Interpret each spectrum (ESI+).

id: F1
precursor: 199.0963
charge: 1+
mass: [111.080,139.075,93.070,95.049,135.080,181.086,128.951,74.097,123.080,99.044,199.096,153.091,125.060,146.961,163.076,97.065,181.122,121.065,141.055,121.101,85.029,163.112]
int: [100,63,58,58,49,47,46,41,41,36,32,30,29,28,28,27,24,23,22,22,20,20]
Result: Ion C10H15O4+, likely [M+H]+ of C10H14O4; structure open. Estimated probability 0.81. Elutes at 1.6 min.
Fragment ions: m/z 85.029 C4H5O2+ (C6H10O2 lost); m/z 93.070 C7H9+ (C3H6O4 lost); m/z 95.049 C6H7O+ (C4H8O3 lost); m/z 97.065 C6H9O+ (C4H6O3 lost); m/z 99.044 C5H7O2+ (C5H8O2 lost); m/z 111.080 C7H11O+ (C3H4O3 lost); m/z 121.065 C8H9O+ (C2H6O3 lost); m/z 121.101 C9H13+ (CH2O4 lost); m/z 123.080 C8H11O+ (C2H4O3 lost); m/z 125.060 C7H9O2+ (C3H6O2 lost); m/z 135.080 C9H11O+ (CH2O2 + H2O lost); m/z 139.075 C8H11O2+ (C2H4O2 lost); m/z 141.055 C7H9O3+ (C3H6O lost); m/z 153.091 C9H13O2+ (CH2O2 lost); m/z 163.076 C10H11O2+ (2 H2O lost); m/z 181.086 C10H13O3+ (H2O lost); m/z 199.096 C10H15O4+ precursor

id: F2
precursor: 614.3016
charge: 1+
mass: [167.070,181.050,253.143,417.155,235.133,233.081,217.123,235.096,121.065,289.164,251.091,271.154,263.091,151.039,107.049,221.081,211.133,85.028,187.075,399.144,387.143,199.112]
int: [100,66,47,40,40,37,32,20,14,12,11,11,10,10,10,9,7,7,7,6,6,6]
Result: Tentatively CC(CC=CCC(C)C(CC(=O)O)OC1OC(COC2OC(C)C(O)C(O)C2O)C(O)C(O)C1O)C(O)CC(=O)O or a related isomer (C26H44O15, [M+NH4]+). Estimated probability 0.51. Elutes at 2.1 min.
Fragment ions: m/z 85.028 C4H5O2+; m/z 107.049 C7H7O+; m/z 121.065 C8H9O+; m/z 151.039 C8H7O3+; m/z 167.070 C9H11O3+; m/z 181.050 C9H9O4+; m/z 187.075 C12H11O2+; m/z 199.112 C14H15O+; m/z 211.133 C12H19O3+; m/z 217.123 C14H17O2+; m/z 221.081 C12H13O4+; m/z 233.081 C13H13O4+; m/z 235.096 C13H15O4+; m/z 235.133 C14H19O3+; m/z 251.091 C13H15O5+; m/z 253.143 C14H21O4+; m/z 263.091 C14H15O5+; m/z 271.154 C14H23O5+; m/z 289.164 C14H25O6+
Candidates for C26H44O15 [M+NH4]+, with the chance of each: CC(CC=CCC(C)C(CC(=O)O)OC1OC(COC2OC(C)C(O)C(O)C2O)C(O)C(O)C1O)C(O)CC(=O)O: 0.12; not listed: 0.88

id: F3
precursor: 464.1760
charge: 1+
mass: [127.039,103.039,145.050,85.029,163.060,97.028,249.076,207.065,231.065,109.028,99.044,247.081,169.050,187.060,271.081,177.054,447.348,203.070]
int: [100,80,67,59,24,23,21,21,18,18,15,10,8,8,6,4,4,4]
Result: Tentatively COc1cc(OC2OC(COC(=O)CC(C)(O)CC(=O)O)C(O)C(O)C2O)ccc1O or a related isomer (C19H26O12, [M+NH4]+). Estimated probability 0.51. Elutes at 1.6 min.
Fragment ions: m/z 85.029 C4H5O2+; m/z 97.028 C5H5O2+; m/z 99.044 C5H7O2+; m/z 103.039 C4H7O3+; m/z 109.028 C6H5O2+; m/z 127.039 C6H7O3+; m/z 145.050 C6H9O4+; m/z 163.060 C6H11O5+; m/z 169.050 C8H9O4+; m/z 177.054 C10H9O3+; m/z 187.060 C8H11O5+; m/z 203.070 C12H11O3+; m/z 207.065 C11H11O4+; m/z 231.065 C13H11O4+; m/z 247.081 C10H15O7+; m/z 249.076 C13H13O5+; m/z 271.081 C12H15O7+ (C7H15NO5 lost)
Candidates for C19H26O12 [M+NH4]+, with the chance of each: COc1cc(OC2OC(COC(=O)CC(C)(O)CC(=O)O)C(O)C(O)C2O)ccc1O: 0.28; not listed: 0.72

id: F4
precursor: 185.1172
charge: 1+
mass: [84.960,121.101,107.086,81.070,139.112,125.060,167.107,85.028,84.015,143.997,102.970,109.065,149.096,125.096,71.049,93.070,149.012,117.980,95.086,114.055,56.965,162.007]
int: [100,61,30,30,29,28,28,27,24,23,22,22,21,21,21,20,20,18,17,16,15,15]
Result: Ion C10H17O3+, likely [M+H]+ of C10H16O3; structure open. Estimated probability 0.92. Elutes at 2.0 min.
Fragment ions: m/z 71.049 C4H7O+ (C6H10O2 lost); m/z 81.070 C6H9+ (C4H8O3 lost); m/z 85.028 C4H5O2+ (C6H12O lost); m/z 93.070 C7H9+ (C3H8O3 lost); m/z 95.086 C7H11+ (C3H6O3 lost); m/z 107.086 C8H11+ (C2H6O3 lost); m/z 109.065 C7H9O+ (C3H8O2 lost); m/z 121.101 C9H13+ (CH2O2 + H2O lost); m/z 125.060 C7H9O2+ (C3H8O lost); m/z 125.096 C8H13O+ (C2H4O2 lost); m/z 139.112 C9H15O+ (CH2O2 lost); m/z 149.096 C10H13O+ (2 H2O lost); m/z 167.107 C10H15O2+ (H2O lost)

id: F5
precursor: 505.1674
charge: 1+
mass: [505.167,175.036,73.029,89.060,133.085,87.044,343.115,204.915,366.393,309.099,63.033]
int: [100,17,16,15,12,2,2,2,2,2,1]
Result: Best ion formula, uncertain: C23H30NaO11+. Estimated probability 0.58. Elutes at 1.0 min.
Fragment ions: m/z 73.029 C3H5O2+; m/z 87.044 C4H7O2+; m/z 89.060 C4H9O2+; m/z 133.085 C6H13O3+; m/z 175.036 C8H8NaO3+; m/z 343.115 C17H20NaO6+ (C6H10O5 lost); m/z 505.167 C23H30NaO11+ precursor

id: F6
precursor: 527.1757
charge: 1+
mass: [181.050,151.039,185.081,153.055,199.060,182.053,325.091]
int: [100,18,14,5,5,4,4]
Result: Tentatively COc1cc(C(=O)OCC2OC(Oc3cc(OC)c(OC)c(OC)c3)C(O)C(O)C2O)cc(OC)c1O or a related isomer (C24H30O13, [M+H]+). Class: Tannins. Estimated probability 0.53. Elutes at 2.0 min.
Fragment ions: m/z 151.039 C8H7O3+; m/z 153.055 C8H9O3+; m/z 181.050 C9H9O4+; m/z 185.081 C9H13O4+; m/z 199.060 C9H11O5+; m/z 325.091 C15H17O8+
Candidates for C24H30O13 [M+H]+, with the chance of each: COc1cc(C(=O)OCC2OC(Oc3cc(OC)c(OC)c(OC)c3)C(O)C(O)C2O)cc(OC)c1O: 0.12; COc1cc(OC)c(OC2OC(COC(=O)c3cc(OC)c(O)c(OC)c3)C(O)C(O)C2O)c(OC)c1 (in silico): 0.04; not listed: 0.84

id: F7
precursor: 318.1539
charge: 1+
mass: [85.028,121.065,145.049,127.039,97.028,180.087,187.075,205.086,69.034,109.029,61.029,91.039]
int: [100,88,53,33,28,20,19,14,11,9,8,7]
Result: Tentatively Salidroside, OCC1OC(OCCc2ccc(O)cc2)C(O)C(O)C1O or a related isomer (C14H20O7, [M+NH4]+). Estimated probability 0.69. Elutes at 0.6 min.
Fragment ions: m/z 61.029 C2H5O2+; m/z 69.034 C4H5O+; m/z 85.028 C4H5O2+; m/z 91.039 C3H7O3+; m/z 97.028 C5H5O2+; m/z 109.029 C6H5O2+; m/z 121.065 C8H9O+ (C6H15NO6 lost); m/z 127.039 C6H7O3+ (C8H17NO4 lost); m/z 145.049 C6H9O4+ (C8H15NO3 lost); m/z 180.087 C6H14NO5+ (C8H10O2 lost); m/z 187.075 C12H11O2+ (C2H13NO5 lost); m/z 205.086 C12H13O3+ (C2H11NO4 lost)
Candidates for C14H20O7 [M+NH4]+, with the chance of each: Salidroside, OCC1OC(OCCc2ccc(O)cc2)C(O)C(O)C1O: 0.69; OCCc1ccc(OC2OC(CO)C(O)C(O)C2O)cc1: 0.09; not listed: 0.22

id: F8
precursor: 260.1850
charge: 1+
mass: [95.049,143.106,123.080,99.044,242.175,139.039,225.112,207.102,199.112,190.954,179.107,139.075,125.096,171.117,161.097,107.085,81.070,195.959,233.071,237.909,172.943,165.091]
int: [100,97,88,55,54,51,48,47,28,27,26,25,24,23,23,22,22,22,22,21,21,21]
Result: Best ion formula, uncertain: C13H26NO4+. Estimated probability 0.79. Elutes at 1.5 min.
Fragment ions: m/z 81.070 C6H9+ (C7H17NO4 lost); m/z 95.049 C6H7O+ (C7H19NO3 lost); m/z 99.044 C5H7O2+ (C8H19NO2 lost); m/z 107.085 C8H11+ (C5H15NO4 lost); m/z 123.080 C8H11O+ (C5H15NO3 lost); m/z 125.096 C8H13O+ (C5H13NO3 lost); m/z 139.039 C7H7O3+ (C6H19NO lost); m/z 139.075 C8H11O2+ (C5H15NO2 lost); m/z 143.106 C8H15O2+ (C5H11NO2 lost); m/z 161.097 C11H13O+ (C2H13NO3 lost); m/z 165.091 C10H13O2+ (C3H13NO2 lost); m/z 171.117 C13H15+ (H11NO4 lost); m/z 179.107 C11H15O2+ (C2H11NO2 lost); m/z 242.175 C13H24NO3+ (H2O lost)

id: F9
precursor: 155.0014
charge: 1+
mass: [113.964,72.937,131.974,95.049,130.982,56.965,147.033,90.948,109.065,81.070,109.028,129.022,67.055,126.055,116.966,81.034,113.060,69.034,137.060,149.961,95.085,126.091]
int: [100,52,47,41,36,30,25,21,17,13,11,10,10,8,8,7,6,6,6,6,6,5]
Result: Probably not a sample metabolite as such: iron adduct ion, FeC3H7N4+. Estimated probability 0.86. Elutes at 0.5 min.

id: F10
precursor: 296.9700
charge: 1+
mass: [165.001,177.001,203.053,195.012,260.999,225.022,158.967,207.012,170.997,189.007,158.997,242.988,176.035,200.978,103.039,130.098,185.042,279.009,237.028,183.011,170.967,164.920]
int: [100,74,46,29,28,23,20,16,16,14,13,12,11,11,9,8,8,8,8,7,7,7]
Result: Probably not a sample metabolite as such: calcium adduct ion, CaC5H9N2O8S+. Estimated probability 0.51. Elutes at 0.3 min.

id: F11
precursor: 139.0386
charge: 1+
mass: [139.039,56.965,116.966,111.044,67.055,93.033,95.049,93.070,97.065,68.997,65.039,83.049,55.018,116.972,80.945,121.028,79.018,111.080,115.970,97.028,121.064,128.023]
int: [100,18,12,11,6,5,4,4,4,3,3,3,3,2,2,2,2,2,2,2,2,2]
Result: Ion formula C7H7O3+; adduct and structure open. Elutes at 1.4 min.

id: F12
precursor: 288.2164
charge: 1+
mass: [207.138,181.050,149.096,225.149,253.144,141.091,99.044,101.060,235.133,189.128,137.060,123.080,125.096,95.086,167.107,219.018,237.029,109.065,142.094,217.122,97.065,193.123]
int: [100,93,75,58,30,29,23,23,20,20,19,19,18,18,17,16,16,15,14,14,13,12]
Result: Ion C15H30NO4+, likely [M+NH4]+ of C15H26O4; structure open. Estimated probability 0.76. Elutes at 2.1 min.
Fragment ions: m/z 95.086 C7H11+ (C8H19NO4 lost); m/z 97.065 C6H9O+ (C9H21NO3 lost); m/z 99.044 C5H7O2+ (C10H23NO2 lost); m/z 101.060 C5H9O2+ (C10H21NO2 lost); m/z 109.065 C7H9O+ (C8H21NO3 lost); m/z 123.080 C8H11O+ (C7H19NO3 lost); m/z 125.096 C8H13O+ (C7H17NO3 lost); m/z 137.060 C8H9O2+ (C7H21NO2 lost); m/z 141.091 C8H13O2+ (C7H17NO2 lost); m/z 149.096 C10H13O+ (C5H17NO3 lost); m/z 189.128 C13H17O+ (C2H13NO3 lost); m/z 193.123 C12H17O2+ (C3H13NO2 lost); m/z 207.138 C13H19O2+ (C2H11NO2 lost); m/z 225.149 C13H21O3+ (C2H9NO lost)

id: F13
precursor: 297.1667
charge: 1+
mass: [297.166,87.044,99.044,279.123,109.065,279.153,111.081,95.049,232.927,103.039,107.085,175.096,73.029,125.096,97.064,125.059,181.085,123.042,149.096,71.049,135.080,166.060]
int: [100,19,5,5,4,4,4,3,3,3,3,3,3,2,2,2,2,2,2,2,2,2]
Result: Fragments with one fitting formula: 111.081 C7H11O+, 107.085 C8H11+, 103.039 C4H7O3+, 87.044 C4H7O2+, 73.029 C3H5O2+, 71.049 C4H7O+. Tentative formulas, best first: C14H26NaO5+ (80% of fragment height). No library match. Elutes at 1.9 min.

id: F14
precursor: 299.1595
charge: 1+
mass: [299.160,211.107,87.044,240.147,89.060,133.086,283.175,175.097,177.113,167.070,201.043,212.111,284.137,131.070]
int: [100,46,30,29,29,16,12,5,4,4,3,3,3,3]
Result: Best ion formula, uncertain: C14H23N2O5+. A better scan would help confirm this. Estimated probability 0.75. Elutes at 0.5 min.
Fragment ions: m/z 87.044 C4H7O2+; m/z 89.060 C4H9O2+; m/z 131.070 C6H11O3+ (C8H12N2O2 lost); m/z 133.086 C6H13O3+ (C8H10N2O2 lost); m/z 167.070 C9H11O3+ (C5H12N2O2 lost); m/z 175.097 C8H15O4+ (C6H8N2O lost); m/z 177.113 C8H17O4+ (C6H6N2O lost); m/z 211.107 C10H15N2O3+ (C4H8O2 lost); m/z 240.147 C12H20N2O3+•; m/z 299.160 C14H23N2O5+ precursor

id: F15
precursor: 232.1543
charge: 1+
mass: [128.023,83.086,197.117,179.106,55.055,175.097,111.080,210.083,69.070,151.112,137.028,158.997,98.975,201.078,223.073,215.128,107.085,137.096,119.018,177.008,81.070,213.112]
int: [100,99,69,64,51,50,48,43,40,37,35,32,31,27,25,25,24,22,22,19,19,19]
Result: Ion formula C11H22NO4+; adduct and structure open. Estimated probability 0.91. Elutes at 1.9 min.
Fragment ions: m/z 55.055 C4H7+ (C7H15NO4 lost); m/z 69.070 C5H9+ (C6H13NO4 lost); m/z 81.070 C6H9+ (C5H13NO4 lost); m/z 83.086 C6H11+ (C5H11NO4 lost); m/z 107.085 C8H11+ (C3H11NO4 lost); m/z 111.080 C7H11O+ (C4H11NO3 lost); m/z 137.096 C9H13O+ (C2H9NO3 lost); m/z 151.112 C10H15O+ (CH7NO3 lost); m/z 175.097 C8H15O4+ (C3H7N lost); m/z 179.106 C11H15O2+ (2 H2O + NH3 lost); m/z 197.117 C11H17O3+ (H2O + NH3 lost); m/z 215.128 C11H19O4+ (NH3 lost)

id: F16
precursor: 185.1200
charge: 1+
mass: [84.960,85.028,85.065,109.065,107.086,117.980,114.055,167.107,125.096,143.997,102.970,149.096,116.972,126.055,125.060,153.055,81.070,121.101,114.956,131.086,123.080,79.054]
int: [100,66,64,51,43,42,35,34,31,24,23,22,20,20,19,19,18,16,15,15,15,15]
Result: Fragments with one fitting formula: 131.086 C10H11+. No formula scored well. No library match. Elutes at 1.2 min.

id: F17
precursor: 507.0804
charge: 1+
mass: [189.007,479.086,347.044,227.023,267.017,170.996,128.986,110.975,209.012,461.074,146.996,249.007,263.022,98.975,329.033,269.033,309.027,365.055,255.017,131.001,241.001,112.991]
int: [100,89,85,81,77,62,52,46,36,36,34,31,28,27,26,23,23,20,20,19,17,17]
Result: Likely metal adduct ion. Estimated probability 0.75. Elutes at 1.3 min.

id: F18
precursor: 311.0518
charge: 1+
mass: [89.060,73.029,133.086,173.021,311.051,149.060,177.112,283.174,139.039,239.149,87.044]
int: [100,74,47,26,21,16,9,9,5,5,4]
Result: Best ion formula, uncertain: C15H12NaO6+. This ion alone may not settle the call. Elutes at 1.5 min.

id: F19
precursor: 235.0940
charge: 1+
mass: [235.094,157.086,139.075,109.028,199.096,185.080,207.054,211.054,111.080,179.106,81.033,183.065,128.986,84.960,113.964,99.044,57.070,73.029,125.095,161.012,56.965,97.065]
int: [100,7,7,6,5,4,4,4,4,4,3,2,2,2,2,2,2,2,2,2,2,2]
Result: Best ion formula, uncertain: C11H16NaO4+. Estimated probability 0.59. Elutes at 1.6 min.
Fragment ions: m/z 57.070 C4H9+ (C7H7NaO4 lost); m/z 73.029 C3H5O2+ (C8H11NaO2 lost); m/z 81.033 C5H5O+ (C6H11NaO3 lost); m/z 97.065 C6H9O+ (C5H7NaO3 lost); m/z 99.044 C5H7O2+ (C6H9NaO2 lost); m/z 109.028 C6H5O2+ (C5H11NaO2 lost); m/z 111.080 C7H11O+ (C4H5NaO3 lost); m/z 125.095 C8H13O+ (C3H3NaO3 lost); m/z 139.075 C8H11O2+ (C3H5NaO2 lost); m/z 157.086 C8H13O3+ (C3H3NaO lost); m/z 183.065 C9H11O4+ (C2H5Na lost); m/z 185.080 C9H13O4+ (C2H3Na lost); m/z 199.096 C10H15O4+ (CHNa lost); m/z 235.094 C11H16NaO4+ precursor

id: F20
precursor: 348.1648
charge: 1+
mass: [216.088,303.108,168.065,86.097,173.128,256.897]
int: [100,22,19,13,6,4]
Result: Precursor loses C2H7N to 303.108. Fragments with one fitting formula: 86.097 C5H12N+. No formula scored well. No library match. Elutes at 0.4 min.

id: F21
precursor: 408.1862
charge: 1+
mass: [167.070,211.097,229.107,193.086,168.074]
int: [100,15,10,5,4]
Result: Tentatively COc1cc(CC(O)CO)cc(OC)c1OC1OC(CO)C(O)C(O)C1O or a related isomer (C17H26O10, [M+NH4]+). Estimated probability 0.53. Elutes at 0.8 min.
Fragment ions: m/z 167.070 C9H11O3+; m/z 193.086 C11H13O3+; m/z 211.097 C11H15O4+ (C6H15NO6 lost); m/z 229.107 C11H17O5+ (C6H13NO5 lost)
Candidates for C17H26O10 [M+NH4]+, with the chance of each: COc1cc(CC(O)CO)cc(OC)c1OC1OC(CO)C(O)C(O)C1O: 0.53; Todatriol glucoside, COc1cc(CC(O)COC2OC(CO)C(O)C(O)C2O)cc(O)c1OC: 0.10; COc1cc(CC(O)COC2OC(CO)C(O)C(O)C2O)cc(OC)c1O: 0.06; not listed: 0.31

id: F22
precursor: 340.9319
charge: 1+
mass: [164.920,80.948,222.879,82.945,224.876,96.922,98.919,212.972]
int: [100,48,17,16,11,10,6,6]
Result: Likely inorganic or metal-containing ion. Estimated probability 0.80. Elutes at 0.3 min.

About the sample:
Source given for the study: environmental samples
Mass spectrometer: Q Exactive
Preparation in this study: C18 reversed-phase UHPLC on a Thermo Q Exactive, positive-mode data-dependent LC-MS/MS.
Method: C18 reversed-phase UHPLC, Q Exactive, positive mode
Title: EMP 500 Metabolomics
Keywords: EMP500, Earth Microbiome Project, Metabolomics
